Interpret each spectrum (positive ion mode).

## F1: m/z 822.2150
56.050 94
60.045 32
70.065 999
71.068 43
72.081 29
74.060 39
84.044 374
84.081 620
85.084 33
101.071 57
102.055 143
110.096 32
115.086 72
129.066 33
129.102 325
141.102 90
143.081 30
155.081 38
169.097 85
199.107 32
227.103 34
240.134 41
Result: Small ions: 169.097 C8H13N2O2+, 141.102 C7H13N2O+, 129.102 C6H13N2O+, 115.086 C5H11N2O+, 102.055 C4H8NO2+, 101.071 C4H9N2O+, 84.081 C5H10N+, 84.044 C4H6NO+, 70.065 C4H8N+, 56.050 C3H6N+. Elutes at 227 s.

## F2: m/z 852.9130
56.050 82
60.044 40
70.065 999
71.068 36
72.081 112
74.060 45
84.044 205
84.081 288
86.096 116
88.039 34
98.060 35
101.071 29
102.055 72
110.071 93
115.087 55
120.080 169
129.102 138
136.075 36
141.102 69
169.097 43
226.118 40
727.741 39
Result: Small ions: 141.102 C7H13N2O+, 129.102 C6H13N2O+, 120.080 C8H10N+, 115.087 C5H11N2O+, 110.071 C5H8N3+, 102.055 C4H8NO2+, 86.096 C5H12N+, 84.081 C5H10N+, 84.044 C4H6NO+, 72.081 C4H10N+, 70.065 C4H8N+, 56.050 C3H6N+. Elutes at 259 s.

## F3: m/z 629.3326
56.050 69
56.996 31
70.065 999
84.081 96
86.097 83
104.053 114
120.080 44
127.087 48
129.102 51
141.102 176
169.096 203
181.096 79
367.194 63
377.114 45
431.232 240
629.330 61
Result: Small ions: 141.102 C7H13N2O+, 86.097 C5H12N+, 84.081 C5H10N+, 70.065 C4H8N+, 56.050 C3H6N+. Elutes at 254 s.

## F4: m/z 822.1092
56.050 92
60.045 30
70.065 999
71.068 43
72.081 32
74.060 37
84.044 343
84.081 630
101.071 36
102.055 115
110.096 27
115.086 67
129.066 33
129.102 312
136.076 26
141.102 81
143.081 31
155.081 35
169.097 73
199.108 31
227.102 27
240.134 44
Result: Small ions: 169.097 C8H13N2O2+, 141.102 C7H13N2O+, 129.102 C6H13N2O+, 115.086 C5H11N2O+, 102.055 C4H8NO2+, 84.081 C5H10N+, 84.044 C4H6NO+, 70.065 C4H8N+, 56.050 C3H6N+. Elutes at 229 s.

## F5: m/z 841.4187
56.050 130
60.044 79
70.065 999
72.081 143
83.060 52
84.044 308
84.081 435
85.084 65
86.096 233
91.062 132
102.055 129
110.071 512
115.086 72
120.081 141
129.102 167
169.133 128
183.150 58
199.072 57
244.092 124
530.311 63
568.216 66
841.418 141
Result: Small ions: 169.133 C9H17N2O+, 129.102 C6H13N2O+, 120.081 C8H10N+, 115.086 C5H11N2O+, 110.071 C5H8N3+, 102.055 C4H8NO2+, 86.096 C5H12N+, 84.081 C5H10N+, 84.044 C4H6NO+, 83.060 C4H7N2+, 72.081 C4H10N+, 70.065 C4H8N+, 60.044 C2H6NO+, 56.050 C3H6N+. Elutes at 243 s.

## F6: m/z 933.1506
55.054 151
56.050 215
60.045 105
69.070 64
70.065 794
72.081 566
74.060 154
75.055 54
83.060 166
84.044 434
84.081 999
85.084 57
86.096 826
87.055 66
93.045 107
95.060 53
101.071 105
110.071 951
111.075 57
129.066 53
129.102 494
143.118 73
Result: Small ions: 143.118 C7H15N2O+, 129.102 C6H13N2O+, 129.066 C5H9N2O2+, 110.071 C5H8N3+, 101.071 C4H9N2O+, 95.060 C5H7N2+, 93.045 C5H5N2+, 87.055 C3H7N2O+, 86.096 C5H12N+, 84.081 C5H10N+, 84.044 C4H6NO+, 83.060 C4H7N2+, 75.055 C2H7N2O+, 74.060 C3H8NO+, 72.081 C4H10N+, 70.065 C4H8N+, 69.070 C5H9+, 60.045 C2H6NO+, 56.050 C3H6N+, 55.054 C4H7+. Elutes at 250 s.

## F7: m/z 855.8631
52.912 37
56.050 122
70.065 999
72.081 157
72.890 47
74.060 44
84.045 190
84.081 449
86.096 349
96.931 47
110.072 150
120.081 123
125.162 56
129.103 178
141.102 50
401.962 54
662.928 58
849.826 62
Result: Small ions: 86.096 C5H12N+, 84.081 C5H10N+, 84.045 C4H6NO+, 72.081 C4H10N+, 70.065 C4H8N+, 56.050 C3H6N+. Elutes at 263 s.

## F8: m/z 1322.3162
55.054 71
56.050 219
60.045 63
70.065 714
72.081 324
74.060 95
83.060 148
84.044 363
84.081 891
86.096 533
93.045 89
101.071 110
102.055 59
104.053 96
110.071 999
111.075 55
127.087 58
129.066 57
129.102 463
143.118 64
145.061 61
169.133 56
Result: Small ions: 169.133 C9H17N2O+, 145.061 C5H9N2O3+, 143.118 C7H15N2O+, 129.102 C6H13N2O+, 129.066 C5H9N2O2+, 127.087 C6H11N2O+, 110.071 C5H8N3+, 102.055 C4H8NO2+, 101.071 C4H9N2O+, 93.045 C5H5N2+, 86.096 C5H12N+, 84.081 C5H10N+, 84.044 C4H6NO+, 83.060 C4H7N2+, 74.060 C3H8NO+, 72.081 C4H10N+, 70.065 C4H8N+, 60.045 C2H6NO+, 56.050 C3H6N+, 55.054 C4H7+. Elutes at 252 s.

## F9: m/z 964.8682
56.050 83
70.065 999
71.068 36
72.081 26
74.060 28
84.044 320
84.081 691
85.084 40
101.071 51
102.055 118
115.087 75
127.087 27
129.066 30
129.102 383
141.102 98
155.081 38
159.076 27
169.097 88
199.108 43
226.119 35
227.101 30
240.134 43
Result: Small ions: 169.097 C8H13N2O2+, 141.102 C7H13N2O+, 129.102 C6H13N2O+, 115.087 C5H11N2O+, 102.055 C4H8NO2+, 101.071 C4H9N2O+, 84.081 C5H10N+, 84.044 C4H6NO+, 70.065 C4H8N+, 56.050 C3H6N+. Elutes at 226 s.

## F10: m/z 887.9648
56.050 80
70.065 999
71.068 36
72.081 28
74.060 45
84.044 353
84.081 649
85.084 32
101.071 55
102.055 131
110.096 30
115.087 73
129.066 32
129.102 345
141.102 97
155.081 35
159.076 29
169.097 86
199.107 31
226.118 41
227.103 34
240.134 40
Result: Small ions: 169.097 C8H13N2O2+, 141.102 C7H13N2O+, 129.102 C6H13N2O+, 115.087 C5H11N2O+, 102.055 C4H8NO2+, 101.071 C4H9N2O+, 84.081 C5H10N+, 84.044 C4H6NO+, 70.065 C4H8N+, 56.050 C3H6N+. Elutes at 227 s.

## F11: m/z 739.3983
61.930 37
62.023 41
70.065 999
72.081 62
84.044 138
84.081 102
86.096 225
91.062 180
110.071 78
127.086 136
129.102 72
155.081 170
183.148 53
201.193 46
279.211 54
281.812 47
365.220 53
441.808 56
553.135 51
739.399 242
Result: Small ions: 155.081 C7H11N2O2+, 129.102 C6H13N2O+, 127.086 C6H11N2O+, 110.071 C5H8N3+, 86.096 C5H12N+, 84.081 C5H10N+, 84.044 C4H6NO+, 72.081 C4H10N+, 70.065 C4H8N+. Elutes at 244 s.

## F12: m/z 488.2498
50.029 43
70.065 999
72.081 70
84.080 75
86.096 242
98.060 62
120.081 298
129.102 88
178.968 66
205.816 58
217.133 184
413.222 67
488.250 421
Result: Ranked ion formulas (unconfirmed): C24H34N5O6+ (score 0.13, explains 79%). Small ions: 129.102 C6H13N2O+, 120.081 C8H10N+, 98.060 C5H8NO+, 86.096 C5H12N+, 84.080 C5H10N+, 72.081 C4H10N+, 70.065 C4H8N+. Elutes at 232 s.

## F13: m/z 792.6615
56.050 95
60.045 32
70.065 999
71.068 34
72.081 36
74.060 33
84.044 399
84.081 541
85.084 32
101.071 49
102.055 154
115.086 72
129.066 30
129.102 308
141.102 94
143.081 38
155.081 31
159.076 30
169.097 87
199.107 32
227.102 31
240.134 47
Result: Small ions: 169.097 C8H13N2O2+, 141.102 C7H13N2O+, 129.102 C6H13N2O+, 115.086 C5H11N2O+, 102.055 C4H8NO2+, 84.081 C5H10N+, 84.044 C4H6NO+, 70.065 C4H8N+, 56.050 C3H6N+. Elutes at 228 s.

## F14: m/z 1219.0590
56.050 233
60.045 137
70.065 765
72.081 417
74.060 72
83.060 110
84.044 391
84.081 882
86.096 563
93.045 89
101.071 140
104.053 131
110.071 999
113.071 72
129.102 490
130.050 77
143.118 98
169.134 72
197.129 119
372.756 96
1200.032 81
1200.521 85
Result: Small ions: 143.118 C7H15N2O+, 130.050 C5H8NO3+, 129.102 C6H13N2O+, 113.071 C5H9N2O+, 110.071 C5H8N3+, 101.071 C4H9N2O+, 93.045 C5H5N2+, 86.096 C5H12N+, 84.081 C5H10N+, 84.044 C4H6NO+, 83.060 C4H7N2+, 74.060 C3H8NO+, 72.081 C4H10N+, 70.065 C4H8N+, 60.045 C2H6NO+, 56.050 C3H6N+. Elutes at 250 s.

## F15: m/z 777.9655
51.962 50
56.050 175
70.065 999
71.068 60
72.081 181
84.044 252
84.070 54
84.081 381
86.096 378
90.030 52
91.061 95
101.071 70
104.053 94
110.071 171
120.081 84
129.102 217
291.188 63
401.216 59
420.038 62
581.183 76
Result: Small ions: 129.102 C6H13N2O+, 120.081 C8H10N+, 110.071 C5H8N3+, 101.071 C4H9N2O+, 86.096 C5H12N+, 84.081 C5H10N+, 84.044 C4H6NO+, 72.081 C4H10N+, 70.065 C4H8N+, 56.050 C3H6N+. Elutes at 263 s.

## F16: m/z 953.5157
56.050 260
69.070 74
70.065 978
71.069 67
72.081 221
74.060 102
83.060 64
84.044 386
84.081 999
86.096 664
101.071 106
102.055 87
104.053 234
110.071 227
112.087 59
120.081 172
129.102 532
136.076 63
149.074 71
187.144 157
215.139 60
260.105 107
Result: Small ions: 136.076 C8H10NO+, 129.102 C6H13N2O+, 120.081 C8H10N+, 112.087 C5H10N3+, 110.071 C5H8N3+, 102.055 C4H8NO2+, 101.071 C4H9N2O+, 86.096 C5H12N+, 84.081 C5H10N+, 84.044 C4H6NO+, 83.060 C4H7N2+, 74.060 C3H8NO+, 72.081 C4H10N+, 70.065 C4H8N+, 69.070 C5H9+, 56.050 C3H6N+. Elutes at 266 s.

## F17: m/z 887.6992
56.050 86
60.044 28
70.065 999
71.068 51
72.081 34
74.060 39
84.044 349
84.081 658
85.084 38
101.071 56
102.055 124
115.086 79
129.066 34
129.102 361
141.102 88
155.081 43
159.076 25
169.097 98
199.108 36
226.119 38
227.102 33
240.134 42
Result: Small ions: 169.097 C8H13N2O2+, 141.102 C7H13N2O+, 129.102 C6H13N2O+, 115.086 C5H11N2O+, 102.055 C4H8NO2+, 101.071 C4H9N2O+, 84.081 C5H10N+, 84.044 C4H6NO+, 70.065 C4H8N+, 56.050 C3H6N+. Elutes at 227 s.

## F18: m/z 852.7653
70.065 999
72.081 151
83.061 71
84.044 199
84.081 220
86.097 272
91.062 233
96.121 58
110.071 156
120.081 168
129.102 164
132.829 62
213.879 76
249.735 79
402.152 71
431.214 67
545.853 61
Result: Small ions: 129.102 C6H13N2O+, 110.071 C5H8N3+, 86.097 C5H12N+, 84.081 C5H10N+, 84.044 C4H6NO+, 72.081 C4H10N+, 70.065 C4H8N+. Elutes at 265 s.

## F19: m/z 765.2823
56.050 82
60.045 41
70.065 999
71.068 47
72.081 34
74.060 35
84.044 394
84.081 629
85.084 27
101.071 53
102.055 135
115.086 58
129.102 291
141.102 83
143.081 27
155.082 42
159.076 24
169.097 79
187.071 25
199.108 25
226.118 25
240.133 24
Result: Small ions: 169.097 C8H13N2O2+, 141.102 C7H13N2O+, 129.102 C6H13N2O+, 115.086 C5H11N2O+, 102.055 C4H8NO2+, 101.071 C4H9N2O+, 84.081 C5H10N+, 84.044 C4H6NO+, 70.065 C4H8N+, 56.050 C3H6N+. Elutes at 228 s.

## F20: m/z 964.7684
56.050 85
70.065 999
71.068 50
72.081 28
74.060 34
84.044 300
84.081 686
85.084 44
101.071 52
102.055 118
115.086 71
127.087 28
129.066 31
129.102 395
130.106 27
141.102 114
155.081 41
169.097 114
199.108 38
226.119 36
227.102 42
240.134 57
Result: Small ions: 169.097 C8H13N2O2+, 141.102 C7H13N2O+, 129.102 C6H13N2O+, 115.086 C5H11N2O+, 102.055 C4H8NO2+, 101.071 C4H9N2O+, 84.081 C5H10N+, 84.044 C4H6NO+, 70.065 C4H8N+, 56.050 C3H6N+. Elutes at 227 s.

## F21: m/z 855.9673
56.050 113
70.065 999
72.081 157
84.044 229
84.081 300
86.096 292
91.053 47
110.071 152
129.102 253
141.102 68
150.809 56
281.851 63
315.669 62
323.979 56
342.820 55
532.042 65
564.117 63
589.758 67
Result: Small ions: 141.102 C7H13N2O+, 129.102 C6H13N2O+, 110.071 C5H8N3+, 86.096 C5H12N+, 84.081 C5H10N+, 84.044 C4H6NO+, 72.081 C4H10N+, 70.065 C4H8N+, 56.050 C3H6N+. Elutes at 265 s.

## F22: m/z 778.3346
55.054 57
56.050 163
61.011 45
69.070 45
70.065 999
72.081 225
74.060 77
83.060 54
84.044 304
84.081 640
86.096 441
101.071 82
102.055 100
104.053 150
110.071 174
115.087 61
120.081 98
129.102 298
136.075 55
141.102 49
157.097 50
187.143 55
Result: Small ions: 157.097 C7H13N2O2+, 136.075 C8H10NO+, 129.102 C6H13N2O+, 120.081 C8H10N+, 115.087 C5H11N2O+, 110.071 C5H8N3+, 102.055 C4H8NO2+, 101.071 C4H9N2O+, 86.096 C5H12N+, 84.081 C5H10N+, 84.044 C4H6NO+, 83.060 C4H7N2+, 74.060 C3H8NO+, 72.081 C4H10N+, 70.065 C4H8N+, 56.050 C3H6N+, 55.054 C4H7+. Elutes at 264 s.

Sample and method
Source: Mus musculus
MS platform: Q Exactive
Study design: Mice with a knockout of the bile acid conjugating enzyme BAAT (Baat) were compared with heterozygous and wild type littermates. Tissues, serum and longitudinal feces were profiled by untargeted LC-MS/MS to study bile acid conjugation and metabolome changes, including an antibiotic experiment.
Genotype: Baat knockout
Material: feces
Extract: 70% methanol
Dataset: BAAT knockout mouse metabolome
